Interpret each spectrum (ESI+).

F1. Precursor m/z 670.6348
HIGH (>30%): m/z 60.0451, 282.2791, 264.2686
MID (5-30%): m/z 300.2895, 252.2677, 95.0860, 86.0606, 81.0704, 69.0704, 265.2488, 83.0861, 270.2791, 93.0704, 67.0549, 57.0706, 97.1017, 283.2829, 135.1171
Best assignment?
By mass alone: 97.1017 C7H13+, 95.0860 C7H11+, 93.0704 C7H9+, 86.0606 C4H8NO+, 83.0861 C6H11+, 81.0704 C6H9+, 69.0704 C5H9+. tR 10.0 min.

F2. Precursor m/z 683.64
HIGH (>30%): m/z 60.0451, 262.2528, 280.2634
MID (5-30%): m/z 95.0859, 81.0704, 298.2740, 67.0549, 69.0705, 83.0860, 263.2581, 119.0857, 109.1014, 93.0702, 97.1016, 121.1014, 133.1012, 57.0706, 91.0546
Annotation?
Ion formula probably C42H84NO5+. What was isolated is the M+1 isotope of that ion. Confidence 0.52. tR 9.6 min.

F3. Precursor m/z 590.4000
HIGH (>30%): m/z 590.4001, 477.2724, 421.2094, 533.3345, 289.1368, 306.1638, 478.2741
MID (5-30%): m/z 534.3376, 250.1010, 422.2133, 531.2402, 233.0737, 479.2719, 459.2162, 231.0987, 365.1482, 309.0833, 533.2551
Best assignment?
[M+H]+ of C33H56N4OS2; best candidate, uncertain: CCCCCCCCSc1nc(Nc2cc(C(C)(C)C)c(O)c(C(C)(C)C)c2)nc(SCCCCCCCC)n1. Likely class: Thioethers. What was isolated is the M+1 isotope of that ion. Confidence 0.64. tR 10.0 min.

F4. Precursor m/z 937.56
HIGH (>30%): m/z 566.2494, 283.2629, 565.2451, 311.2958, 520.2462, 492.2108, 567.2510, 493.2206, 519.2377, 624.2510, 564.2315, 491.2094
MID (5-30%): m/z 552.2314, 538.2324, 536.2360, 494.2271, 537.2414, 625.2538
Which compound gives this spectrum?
Ion formula probably C55H75N4O9+. What was isolated is the M+2 isotope of that ion. Confidence 0.64. tR 9.4 min.

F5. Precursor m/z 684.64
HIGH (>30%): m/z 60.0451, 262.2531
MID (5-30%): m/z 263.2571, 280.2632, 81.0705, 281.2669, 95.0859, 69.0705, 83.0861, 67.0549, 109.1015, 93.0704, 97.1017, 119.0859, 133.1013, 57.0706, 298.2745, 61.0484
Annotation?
By mass alone: 119.0859 C9H11+, 109.1015 C8H13+, 97.1017 C7H13+, 95.0859 C7H11+, 93.0704 C7H9+, 83.0861 C6H11+, 81.0705 C6H9+, 69.0705 C5H9+. tR 9.5 min.

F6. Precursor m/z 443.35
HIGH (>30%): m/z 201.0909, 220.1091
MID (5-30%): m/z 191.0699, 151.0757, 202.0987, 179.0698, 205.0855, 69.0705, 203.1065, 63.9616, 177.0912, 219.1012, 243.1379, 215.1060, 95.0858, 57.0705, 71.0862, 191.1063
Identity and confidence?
By mass alone: 151.0757 C9H11O2+, 95.0858 C7H11+, 71.0862 C5H11+, 69.0705 C5H9+. tR 10.1 min.

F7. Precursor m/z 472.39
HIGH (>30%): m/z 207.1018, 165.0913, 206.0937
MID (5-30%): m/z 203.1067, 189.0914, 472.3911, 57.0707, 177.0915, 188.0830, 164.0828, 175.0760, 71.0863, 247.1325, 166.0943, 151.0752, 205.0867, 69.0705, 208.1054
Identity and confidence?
By mass alone: 165.0913 C10H13O2+. tR 9.5 min.

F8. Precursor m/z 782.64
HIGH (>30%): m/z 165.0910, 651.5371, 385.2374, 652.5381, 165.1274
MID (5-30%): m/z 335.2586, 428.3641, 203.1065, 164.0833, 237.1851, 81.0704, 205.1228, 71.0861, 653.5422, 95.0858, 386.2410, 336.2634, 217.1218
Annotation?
By mass alone: 165.1274 C11H17O+, 95.0858 C7H11+, 81.0704 C6H9+, 71.0861 C5H11+. tR 9.6 min.

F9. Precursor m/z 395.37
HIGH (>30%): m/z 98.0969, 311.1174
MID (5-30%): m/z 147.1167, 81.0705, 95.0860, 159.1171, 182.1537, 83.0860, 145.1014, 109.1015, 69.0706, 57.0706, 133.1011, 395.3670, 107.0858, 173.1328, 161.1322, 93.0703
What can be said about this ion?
By mass alone: 173.1328 C13H17+, 109.1015 C8H13+, 107.0858 C8H11+, 98.0969 C6H12N+, 95.0860 C7H11+, 93.0703 C7H9+, 83.0860 C6H11+, 81.0705 C6H9+. tR 10.0 min.

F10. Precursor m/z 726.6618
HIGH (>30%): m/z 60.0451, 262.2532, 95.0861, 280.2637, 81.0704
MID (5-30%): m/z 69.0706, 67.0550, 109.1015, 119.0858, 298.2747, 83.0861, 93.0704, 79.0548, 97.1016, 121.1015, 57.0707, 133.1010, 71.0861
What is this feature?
By mass alone: 119.0858 C9H11+, 109.1015 C8H13+, 97.1016 C7H13+, 95.0861 C7H11+, 93.0704 C7H9+, 83.0861 C6H11+, 81.0704 C6H9+, 79.0548 C6H7+, 71.0861 C5H11+. tR 10.0 min.

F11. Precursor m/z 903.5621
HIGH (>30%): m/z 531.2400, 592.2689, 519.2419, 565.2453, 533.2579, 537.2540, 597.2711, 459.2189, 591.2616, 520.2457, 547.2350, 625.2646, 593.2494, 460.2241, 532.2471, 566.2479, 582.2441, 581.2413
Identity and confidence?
Unassigned. tR 10.0 min.

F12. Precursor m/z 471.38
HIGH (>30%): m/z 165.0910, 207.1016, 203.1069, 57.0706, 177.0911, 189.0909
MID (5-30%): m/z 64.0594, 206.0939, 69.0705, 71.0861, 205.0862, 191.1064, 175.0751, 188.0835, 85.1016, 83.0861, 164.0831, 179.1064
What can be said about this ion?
By mass alone: 85.1016 C6H13+, 83.0861 C6H11+, 71.0861 C5H11+. tR 9.5 min.

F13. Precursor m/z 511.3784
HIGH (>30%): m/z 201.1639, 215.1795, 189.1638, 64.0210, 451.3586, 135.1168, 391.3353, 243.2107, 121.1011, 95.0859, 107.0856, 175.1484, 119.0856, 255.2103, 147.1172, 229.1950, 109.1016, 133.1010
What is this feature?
By mass alone: 119.0856 C9H11+, 109.1016 C8H13+, 107.0856 C8H11+, 95.0859 C7H11+. tR 9.5 min.

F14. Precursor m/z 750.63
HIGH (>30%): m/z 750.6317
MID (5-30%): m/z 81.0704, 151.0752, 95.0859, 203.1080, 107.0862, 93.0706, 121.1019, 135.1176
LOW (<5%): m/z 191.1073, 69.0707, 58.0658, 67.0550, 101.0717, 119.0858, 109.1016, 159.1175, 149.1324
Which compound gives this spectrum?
By mass alone: 149.1324 C11H17+, 119.0858 C9H11+, 109.1016 C8H13+, 107.0862 C8H11+, 95.0859 C7H11+, 81.0704 C6H9+. tR 9.6 min.

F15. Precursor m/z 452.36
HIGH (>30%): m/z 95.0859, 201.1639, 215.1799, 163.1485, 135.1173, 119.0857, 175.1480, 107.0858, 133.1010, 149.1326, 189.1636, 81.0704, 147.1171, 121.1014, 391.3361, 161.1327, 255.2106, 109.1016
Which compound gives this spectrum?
[M+H-H2O]+ of C31H48O3; best candidate, uncertain: methyl betulonate, C=C(C)C1CCC2(C(=O)OC)CCC3(C)C(CCC4C5(C)CCC(=O)C(C)(C)C5CCC43C)C12. Likely class: Prenol lipids. What was isolated is the M+1 isotope of that ion. Confidence 0.67. tR 9.6 min.

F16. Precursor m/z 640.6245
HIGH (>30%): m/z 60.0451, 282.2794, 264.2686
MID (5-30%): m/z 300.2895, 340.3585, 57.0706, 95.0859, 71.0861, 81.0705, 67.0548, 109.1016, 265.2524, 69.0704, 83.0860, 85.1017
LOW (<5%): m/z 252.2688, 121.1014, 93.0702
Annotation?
By mass alone: 109.1016 C8H13+, 95.0859 C7H11+, 85.1017 C6H13+, 83.0860 C6H11+, 71.0861 C5H11+, 69.0704 C5H9+, 67.0548 C5H7+. tR 9.7 min.

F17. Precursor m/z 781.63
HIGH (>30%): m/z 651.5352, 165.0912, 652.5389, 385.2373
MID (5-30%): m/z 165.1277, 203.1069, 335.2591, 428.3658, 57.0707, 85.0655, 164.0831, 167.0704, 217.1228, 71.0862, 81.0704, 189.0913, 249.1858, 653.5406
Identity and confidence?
By mass alone: 165.1277 C11H17O+, 81.0704 C6H9+. tR 9.7 min.

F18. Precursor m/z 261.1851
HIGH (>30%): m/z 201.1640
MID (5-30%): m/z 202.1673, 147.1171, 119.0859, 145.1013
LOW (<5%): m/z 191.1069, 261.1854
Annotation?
By mass alone: 119.0859 C9H11+. tR 9.6 min.

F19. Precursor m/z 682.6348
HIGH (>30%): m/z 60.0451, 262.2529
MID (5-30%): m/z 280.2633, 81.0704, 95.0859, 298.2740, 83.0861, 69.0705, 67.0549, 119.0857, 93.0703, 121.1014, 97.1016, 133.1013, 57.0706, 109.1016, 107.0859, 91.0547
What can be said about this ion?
By mass alone: 119.0857 C9H11+, 109.1016 C8H13+, 107.0859 C8H11+, 97.1016 C7H13+, 95.0859 C7H11+, 93.0703 C7H9+, 91.0547 C7H7+, 83.0861 C6H11+, 81.0704 C6H9+. tR 9.6 min.

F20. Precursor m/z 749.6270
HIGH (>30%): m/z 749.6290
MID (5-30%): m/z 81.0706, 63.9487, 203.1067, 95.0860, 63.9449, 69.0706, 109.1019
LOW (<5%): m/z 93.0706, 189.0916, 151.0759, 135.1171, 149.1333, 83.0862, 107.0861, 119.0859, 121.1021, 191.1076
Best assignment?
By mass alone: 151.0759 C9H11O2+, 119.0859 C9H11+, 107.0861 C8H11+, 95.0860 C7H11+. tR 9.6 min.

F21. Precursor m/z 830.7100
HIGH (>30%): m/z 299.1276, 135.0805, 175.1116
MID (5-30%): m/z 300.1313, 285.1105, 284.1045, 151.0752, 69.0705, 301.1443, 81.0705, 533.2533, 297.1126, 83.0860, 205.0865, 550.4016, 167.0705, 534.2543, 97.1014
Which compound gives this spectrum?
By mass alone: 135.0805 C9H11O+, 97.1014 C7H13+, 83.0860 C6H11+, 81.0705 C6H9+. tR 10.2 min.

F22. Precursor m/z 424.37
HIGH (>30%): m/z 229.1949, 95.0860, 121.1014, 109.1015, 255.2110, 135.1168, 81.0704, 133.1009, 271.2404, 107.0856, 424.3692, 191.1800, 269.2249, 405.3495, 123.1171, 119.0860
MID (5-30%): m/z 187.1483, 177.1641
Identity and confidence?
By mass alone: 123.1171 C9H15+, 119.0860 C9H11+, 109.1015 C8H13+, 107.0856 C8H11+, 95.0860 C7H11+, 81.0704 C6H9+. tR 9.6 min.

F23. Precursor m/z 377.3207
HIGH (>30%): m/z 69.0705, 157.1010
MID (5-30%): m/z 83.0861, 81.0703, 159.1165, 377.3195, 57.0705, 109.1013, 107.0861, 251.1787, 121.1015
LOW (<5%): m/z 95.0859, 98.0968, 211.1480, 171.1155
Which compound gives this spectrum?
By mass alone: 157.1010 C12H13+, 109.1013 C8H13+, 107.0861 C8H11+, 83.0861 C6H11+, 81.0703 C6H9+, 69.0705 C5H9+. tR 10.2 min.

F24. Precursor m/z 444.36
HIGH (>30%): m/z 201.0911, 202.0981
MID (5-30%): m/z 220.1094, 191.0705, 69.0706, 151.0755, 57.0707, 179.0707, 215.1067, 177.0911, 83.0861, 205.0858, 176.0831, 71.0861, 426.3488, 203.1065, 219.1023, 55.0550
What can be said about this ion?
By mass alone: 83.0861 C6H11+, 71.0861 C5H11+. tR 10.1 min.

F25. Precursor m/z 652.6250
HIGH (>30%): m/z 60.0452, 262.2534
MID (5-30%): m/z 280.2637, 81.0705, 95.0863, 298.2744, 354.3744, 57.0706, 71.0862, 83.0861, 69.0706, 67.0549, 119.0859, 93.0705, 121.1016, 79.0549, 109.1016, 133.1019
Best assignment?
By mass alone: 119.0859 C9H11+, 109.1016 C8H13+, 93.0705 C7H9+, 83.0861 C6H11+, 81.0705 C6H9+. tR 9.5 min.

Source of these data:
Source: Euphorbiaceae
MS platform: Q-Exactive Plus
Preparation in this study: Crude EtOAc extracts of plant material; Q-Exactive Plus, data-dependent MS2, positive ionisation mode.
Setting: New Caledonia
Extract: ethyl acetate
Material: plant crude extract
Method: Q-Exactive Plus, ddMS2, positive mode
Project: New Caledonian Euphorbiaceae part1
